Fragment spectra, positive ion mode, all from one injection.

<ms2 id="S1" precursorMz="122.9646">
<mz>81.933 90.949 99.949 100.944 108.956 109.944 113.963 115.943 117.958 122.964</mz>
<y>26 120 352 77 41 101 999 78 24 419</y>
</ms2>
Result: Likely inorganic or metal-containing ion. Confidence 0.80. It comes off at 6.1 min.

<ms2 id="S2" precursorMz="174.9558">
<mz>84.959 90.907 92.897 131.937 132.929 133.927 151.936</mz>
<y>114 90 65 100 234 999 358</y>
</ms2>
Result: Likely inorganic or metal-containing ion. Confidence 0.80. It comes off at 6.2 min.

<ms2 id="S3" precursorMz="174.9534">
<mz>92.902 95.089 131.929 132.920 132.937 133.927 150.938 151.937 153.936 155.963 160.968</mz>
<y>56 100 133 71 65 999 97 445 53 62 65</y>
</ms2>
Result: Likely inorganic or metal-containing ion. This scan alone may not settle the call. Confidence 0.77. It comes off at 6.2 min.

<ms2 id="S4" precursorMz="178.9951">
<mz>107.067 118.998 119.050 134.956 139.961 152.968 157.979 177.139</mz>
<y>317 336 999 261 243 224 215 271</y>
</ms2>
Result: Best ion formula, uncertain: C6H4NaO5+. It comes off at 5.9 min.

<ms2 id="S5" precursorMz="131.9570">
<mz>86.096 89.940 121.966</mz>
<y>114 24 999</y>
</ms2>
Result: Likely inorganic or metal-containing ion. Confidence 0.80. It comes off at 8.3 min.

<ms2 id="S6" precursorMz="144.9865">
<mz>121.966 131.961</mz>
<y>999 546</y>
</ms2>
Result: Likely inorganic or metal-containing ion. Confidence 0.80. It comes off at 8.0 min.

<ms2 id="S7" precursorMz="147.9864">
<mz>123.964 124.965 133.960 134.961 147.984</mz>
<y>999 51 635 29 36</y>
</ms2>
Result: Likely inorganic or metal-containing ion. Confidence 0.80. It comes off at 7.4 min.

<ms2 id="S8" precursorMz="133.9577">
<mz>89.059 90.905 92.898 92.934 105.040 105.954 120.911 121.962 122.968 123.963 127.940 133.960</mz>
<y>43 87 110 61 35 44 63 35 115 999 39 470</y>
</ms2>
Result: Likely inorganic or metal-containing ion. Confidence 0.80. It comes off at 6.4 min.

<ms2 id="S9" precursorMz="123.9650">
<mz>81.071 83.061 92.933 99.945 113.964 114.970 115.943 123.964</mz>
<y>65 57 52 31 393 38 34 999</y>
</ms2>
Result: Likely inorganic or metal-containing ion. Confidence 0.80. It comes off at 7.4 min.

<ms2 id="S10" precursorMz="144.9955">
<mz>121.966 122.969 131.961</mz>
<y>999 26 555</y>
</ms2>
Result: Likely inorganic or metal-containing ion. Confidence 0.80. It comes off at 7.6 min.

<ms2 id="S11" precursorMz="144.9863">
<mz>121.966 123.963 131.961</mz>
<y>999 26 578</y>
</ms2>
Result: Likely inorganic or metal-containing ion. Confidence 0.80. It comes off at 8.6 min.

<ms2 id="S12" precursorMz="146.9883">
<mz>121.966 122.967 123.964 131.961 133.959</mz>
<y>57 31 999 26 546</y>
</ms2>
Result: Likely inorganic or metal-containing ion. Confidence 0.80. It comes off at 7.6 min.

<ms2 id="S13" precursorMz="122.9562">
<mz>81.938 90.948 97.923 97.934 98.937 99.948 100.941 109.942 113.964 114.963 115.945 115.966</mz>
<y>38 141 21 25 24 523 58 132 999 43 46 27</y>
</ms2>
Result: Likely inorganic or metal-containing ion. Confidence 0.80. It comes off at 5.9 min.

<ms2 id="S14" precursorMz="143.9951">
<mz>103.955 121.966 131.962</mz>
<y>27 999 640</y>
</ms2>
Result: Likely inorganic or metal-containing ion. Confidence 0.80. It comes off at 5.9 min.

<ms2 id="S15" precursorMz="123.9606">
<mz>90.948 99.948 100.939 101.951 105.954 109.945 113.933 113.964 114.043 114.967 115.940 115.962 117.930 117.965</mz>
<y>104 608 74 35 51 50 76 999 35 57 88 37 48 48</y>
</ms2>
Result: Likely inorganic or metal-containing ion. Confidence 0.80. It comes off at 6.5 min.

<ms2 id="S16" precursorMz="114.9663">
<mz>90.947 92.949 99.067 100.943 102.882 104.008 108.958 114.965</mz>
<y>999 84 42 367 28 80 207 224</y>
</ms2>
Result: Likely inorganic or metal-containing ion. Confidence 0.80. It comes off at 6.1 min.

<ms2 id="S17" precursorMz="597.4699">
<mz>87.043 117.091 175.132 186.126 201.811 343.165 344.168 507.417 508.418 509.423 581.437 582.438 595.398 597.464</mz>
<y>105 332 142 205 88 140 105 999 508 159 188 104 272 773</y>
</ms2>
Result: No formula scored well. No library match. It comes off at 9.3 min.

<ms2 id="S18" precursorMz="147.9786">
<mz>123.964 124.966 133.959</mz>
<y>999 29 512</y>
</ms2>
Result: Likely inorganic or metal-containing ion. Confidence 0.80. It comes off at 8.5 min.

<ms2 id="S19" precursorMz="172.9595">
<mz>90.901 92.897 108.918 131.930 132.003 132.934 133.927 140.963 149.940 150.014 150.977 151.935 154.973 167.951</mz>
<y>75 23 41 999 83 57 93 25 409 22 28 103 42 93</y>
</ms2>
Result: Likely inorganic or metal-containing ion. Confidence 0.80. It comes off at 6.2 min.

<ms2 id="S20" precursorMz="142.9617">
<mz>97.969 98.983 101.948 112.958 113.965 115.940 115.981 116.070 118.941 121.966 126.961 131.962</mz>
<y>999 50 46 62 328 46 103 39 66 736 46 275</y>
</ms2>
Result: Likely inorganic or metal-containing ion. Confidence 0.80. It comes off at 6.2 min.

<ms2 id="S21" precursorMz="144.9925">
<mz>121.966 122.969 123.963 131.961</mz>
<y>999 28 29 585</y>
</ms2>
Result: Likely inorganic or metal-containing ion. Confidence 0.80. It comes off at 7.8 min.

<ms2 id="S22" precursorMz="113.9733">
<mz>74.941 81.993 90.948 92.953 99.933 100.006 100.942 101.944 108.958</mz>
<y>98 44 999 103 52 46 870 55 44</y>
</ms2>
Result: Likely inorganic or metal-containing ion. Confidence 0.80. It comes off at 6.4 min.

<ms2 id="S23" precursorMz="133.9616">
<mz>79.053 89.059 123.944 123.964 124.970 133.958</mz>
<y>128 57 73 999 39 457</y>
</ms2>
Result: Likely inorganic or metal-containing ion. This scan alone may not settle the call. Confidence 0.61. It comes off at 7.3 min.

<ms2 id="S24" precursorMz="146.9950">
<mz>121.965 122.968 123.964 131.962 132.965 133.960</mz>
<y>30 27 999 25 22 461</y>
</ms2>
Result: Likely inorganic or metal-containing ion. Confidence 0.80. It comes off at 7.0 min.

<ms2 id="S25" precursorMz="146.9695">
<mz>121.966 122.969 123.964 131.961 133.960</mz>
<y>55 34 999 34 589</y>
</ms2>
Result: Likely inorganic or metal-containing ion. Confidence 0.80. It comes off at 7.8 min.

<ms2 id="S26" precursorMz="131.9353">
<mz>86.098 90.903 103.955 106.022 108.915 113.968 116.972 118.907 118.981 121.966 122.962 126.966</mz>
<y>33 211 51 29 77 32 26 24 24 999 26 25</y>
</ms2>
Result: Likely inorganic or metal-containing ion. Confidence 0.80. It comes off at 6.4 min.

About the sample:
Mass spectrometer: maXis
Study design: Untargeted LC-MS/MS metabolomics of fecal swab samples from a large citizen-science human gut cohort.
Sample: run type: blank
Dataset: AmericanGut3K dataset
Tags: Fecal
